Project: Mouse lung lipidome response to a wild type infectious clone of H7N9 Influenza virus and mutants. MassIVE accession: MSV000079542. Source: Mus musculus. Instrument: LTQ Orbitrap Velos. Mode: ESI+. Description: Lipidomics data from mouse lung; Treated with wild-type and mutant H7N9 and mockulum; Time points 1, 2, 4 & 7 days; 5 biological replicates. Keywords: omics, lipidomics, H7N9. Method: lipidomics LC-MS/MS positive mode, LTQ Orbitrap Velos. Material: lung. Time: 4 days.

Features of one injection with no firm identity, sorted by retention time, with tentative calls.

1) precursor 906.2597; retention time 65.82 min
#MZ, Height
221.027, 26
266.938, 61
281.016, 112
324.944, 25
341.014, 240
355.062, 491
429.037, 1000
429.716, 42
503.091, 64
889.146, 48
Reads as siloxane background ion. A better scan would help confirm this.

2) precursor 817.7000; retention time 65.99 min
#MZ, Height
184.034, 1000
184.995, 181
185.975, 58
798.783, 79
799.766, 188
Ion formula probably C50H93N2O6+. Another ion of the same compound would help confirm this. Some main peaks are unassigned, so the spectrum may be mixed.

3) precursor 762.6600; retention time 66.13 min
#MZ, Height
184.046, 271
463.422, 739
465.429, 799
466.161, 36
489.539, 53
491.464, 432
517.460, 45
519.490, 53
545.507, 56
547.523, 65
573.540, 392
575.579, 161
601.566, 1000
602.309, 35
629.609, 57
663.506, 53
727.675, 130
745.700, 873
Ion formula probably C47H88NO6+.

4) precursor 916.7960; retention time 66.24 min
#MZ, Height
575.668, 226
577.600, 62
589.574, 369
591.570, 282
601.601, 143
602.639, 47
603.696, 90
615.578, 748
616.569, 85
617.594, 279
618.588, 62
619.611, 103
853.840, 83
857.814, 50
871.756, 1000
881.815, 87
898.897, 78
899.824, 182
Ion formula probably C57H106NO7+. A better scan would help confirm this.

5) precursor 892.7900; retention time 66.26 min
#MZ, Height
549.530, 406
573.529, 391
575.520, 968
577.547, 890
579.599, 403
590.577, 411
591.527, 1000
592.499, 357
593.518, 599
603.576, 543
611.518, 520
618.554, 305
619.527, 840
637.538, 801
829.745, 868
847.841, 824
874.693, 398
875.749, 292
Ion formula probably C55H104NO7+. The selected precursor is its M+2 isotope peak.

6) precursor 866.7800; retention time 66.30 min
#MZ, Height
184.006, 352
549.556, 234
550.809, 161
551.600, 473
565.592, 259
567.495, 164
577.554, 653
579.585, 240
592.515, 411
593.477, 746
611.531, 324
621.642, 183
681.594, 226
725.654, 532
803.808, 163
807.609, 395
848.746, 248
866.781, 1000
Ion formula probably C53H104NO7+. Another ion of the same compound would help confirm this.

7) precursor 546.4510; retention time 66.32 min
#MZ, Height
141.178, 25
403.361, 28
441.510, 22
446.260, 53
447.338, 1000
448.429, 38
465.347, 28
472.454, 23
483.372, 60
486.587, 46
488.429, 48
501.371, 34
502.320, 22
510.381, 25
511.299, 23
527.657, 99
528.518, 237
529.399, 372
Ion formula probably C34H60NO4+. A better scan would help confirm this.

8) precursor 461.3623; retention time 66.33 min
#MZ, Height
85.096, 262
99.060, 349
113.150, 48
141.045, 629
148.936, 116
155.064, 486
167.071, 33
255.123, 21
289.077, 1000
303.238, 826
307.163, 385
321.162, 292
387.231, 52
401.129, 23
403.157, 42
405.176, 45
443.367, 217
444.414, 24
Ion formula C29H49O4+; adduct and structure open. A better scan would help confirm this. Some main peaks are unassigned, so the spectrum may be mixed.

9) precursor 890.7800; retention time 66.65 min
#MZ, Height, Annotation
549.531, 46, 
575.574, 658, C39H75O2+
576.578, 26, 
577.578, 156, 
589.553, 157, 
591.579, 1000, 
592.565, 28, 
593.559, 226, 
603.608, 232, C41H79O2+
616.580, 28, 
617.577, 1000, C40H75NO3+•
618.582, 41, 
619.590, 523, 
831.647, 89, 
845.745, 109, C53H99NO6+•
855.878, 39, 
873.006, 55, 
873.812, 207, 
Ion formula C55H104NO7+; adduct and structure open. A better scan would help confirm this.

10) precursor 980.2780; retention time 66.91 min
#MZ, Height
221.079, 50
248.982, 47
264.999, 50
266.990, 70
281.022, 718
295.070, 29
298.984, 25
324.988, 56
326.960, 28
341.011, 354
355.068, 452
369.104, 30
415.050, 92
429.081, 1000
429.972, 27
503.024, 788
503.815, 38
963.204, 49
Reads as siloxane background ion. A better scan would help confirm this.

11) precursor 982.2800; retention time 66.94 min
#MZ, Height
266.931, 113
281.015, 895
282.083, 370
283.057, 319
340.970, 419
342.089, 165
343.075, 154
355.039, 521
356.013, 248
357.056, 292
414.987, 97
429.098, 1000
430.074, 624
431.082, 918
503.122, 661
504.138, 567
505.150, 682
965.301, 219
Reads as siloxane background ion. A better scan would help confirm this.

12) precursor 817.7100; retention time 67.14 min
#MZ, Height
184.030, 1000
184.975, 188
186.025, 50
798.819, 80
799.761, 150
Ion formula probably C47H98N2O6P+. A better scan would help confirm this.

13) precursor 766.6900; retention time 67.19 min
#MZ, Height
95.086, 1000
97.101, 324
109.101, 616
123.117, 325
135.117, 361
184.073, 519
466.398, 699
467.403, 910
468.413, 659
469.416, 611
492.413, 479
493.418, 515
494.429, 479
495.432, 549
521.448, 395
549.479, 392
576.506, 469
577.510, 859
Small ions: 135.117 C10H15+, 123.117 C9H15+, 109.101 C8H13+, 97.101 C7H13+, 95.086 C7H11+.

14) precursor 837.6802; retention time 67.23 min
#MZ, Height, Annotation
146.982, 136, C2H5NaO4P+
614.624, 28, 
632.634, 23, 
654.617, 1000, 
778.610, 319, C44H86NNaO6P+
Probably SM 42:1;O2, C47H95N2O6P, as [M+Na]+.

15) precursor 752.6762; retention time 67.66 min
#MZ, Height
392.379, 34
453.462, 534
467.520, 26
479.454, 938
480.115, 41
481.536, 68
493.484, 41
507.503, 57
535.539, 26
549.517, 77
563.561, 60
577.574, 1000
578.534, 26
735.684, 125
Ion formula C46H90NO6+; adduct and structure open. A better scan would help confirm this.

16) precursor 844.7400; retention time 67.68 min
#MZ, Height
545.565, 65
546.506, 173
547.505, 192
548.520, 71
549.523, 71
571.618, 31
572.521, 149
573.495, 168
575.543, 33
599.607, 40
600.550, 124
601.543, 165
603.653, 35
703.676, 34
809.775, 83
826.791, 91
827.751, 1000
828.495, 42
Ion formula probably C53H98NO6+. Some main peaks are unassigned, so the spectrum may be mixed.

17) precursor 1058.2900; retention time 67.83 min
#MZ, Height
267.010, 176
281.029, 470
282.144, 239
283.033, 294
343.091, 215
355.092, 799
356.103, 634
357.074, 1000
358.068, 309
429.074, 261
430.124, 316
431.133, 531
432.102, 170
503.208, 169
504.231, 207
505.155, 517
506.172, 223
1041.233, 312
Reads as siloxane background ion. A better scan would help confirm this.

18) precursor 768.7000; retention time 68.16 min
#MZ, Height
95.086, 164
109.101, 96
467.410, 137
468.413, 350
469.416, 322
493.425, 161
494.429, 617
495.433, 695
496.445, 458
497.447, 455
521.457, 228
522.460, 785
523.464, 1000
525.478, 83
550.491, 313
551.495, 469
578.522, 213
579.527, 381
Ion formula C47H92NO6+; adduct and structure open. The selected precursor is its M+2 isotope peak.

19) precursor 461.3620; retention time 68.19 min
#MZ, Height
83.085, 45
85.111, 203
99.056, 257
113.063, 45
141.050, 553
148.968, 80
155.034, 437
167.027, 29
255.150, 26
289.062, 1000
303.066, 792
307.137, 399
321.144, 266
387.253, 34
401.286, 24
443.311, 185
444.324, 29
Ion formula C29H49O4+; adduct and structure open. A better scan would help confirm this. Some main peaks are unassigned, so the spectrum may be mixed.

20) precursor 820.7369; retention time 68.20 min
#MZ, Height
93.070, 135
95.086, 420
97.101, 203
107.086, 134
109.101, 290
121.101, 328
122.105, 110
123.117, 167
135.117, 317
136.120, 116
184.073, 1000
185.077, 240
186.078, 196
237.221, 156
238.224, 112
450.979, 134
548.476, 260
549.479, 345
Small ions: 135.117 C10H15+, 123.117 C9H15+, 121.101 C9H13+, 109.101 C8H13+, 107.086 C8H11+, 97.101 C7H13+, 95.086 C7H11+, 93.070 C7H9+.

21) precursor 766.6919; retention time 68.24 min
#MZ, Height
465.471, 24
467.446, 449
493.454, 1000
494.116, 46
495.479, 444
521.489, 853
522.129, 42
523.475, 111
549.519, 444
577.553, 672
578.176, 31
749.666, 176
Ion formula C47H92NO6+; adduct and structure open.

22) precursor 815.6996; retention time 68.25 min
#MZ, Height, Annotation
184.017, 1000, C7H7NO3P+
185.002, 98, 
495.472, 186, 
543.509, 65, 
545.490, 22, 
549.483, 186, 
571.562, 40, 
575.593, 74, 
577.583, 49, 
599.523, 28, 
603.608, 30, 
797.755, 73, 
798.774, 193, 
799.735, 194, 
Tentatively the lipid SM 42:1;O2 (C47H96N2O6P, [M]+).

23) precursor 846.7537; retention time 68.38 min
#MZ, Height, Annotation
546.659, 39, 
547.508, 180, C36H67O3+
548.528, 252, 
549.528, 258, 
573.532, 256, 
574.560, 896, C38H72NO2+
575.538, 928, C38H71O3+
576.534, 65, C37H70NO3+
577.629, 78, C40H81O+
590.415, 39, 
603.597, 37, 
661.802, 87, 
787.374, 31, 
793.799, 26, 
811.780, 124, 
828.678, 99, 
829.803, 1000, 
830.562, 24, 
Ion formula probably C53H100NO6+.

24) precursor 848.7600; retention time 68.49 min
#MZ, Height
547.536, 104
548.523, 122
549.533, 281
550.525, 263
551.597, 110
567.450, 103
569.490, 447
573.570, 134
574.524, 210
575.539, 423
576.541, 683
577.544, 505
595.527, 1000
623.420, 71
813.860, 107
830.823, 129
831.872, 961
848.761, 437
Ion formula probably C53H100NO6+. The selected precursor is its M+2 isotope peak.

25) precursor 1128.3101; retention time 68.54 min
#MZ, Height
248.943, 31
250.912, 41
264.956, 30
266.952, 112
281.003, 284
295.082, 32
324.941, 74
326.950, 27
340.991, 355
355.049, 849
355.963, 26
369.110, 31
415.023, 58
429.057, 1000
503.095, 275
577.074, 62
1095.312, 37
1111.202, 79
Reads as siloxane background ion. A better scan would help confirm this.
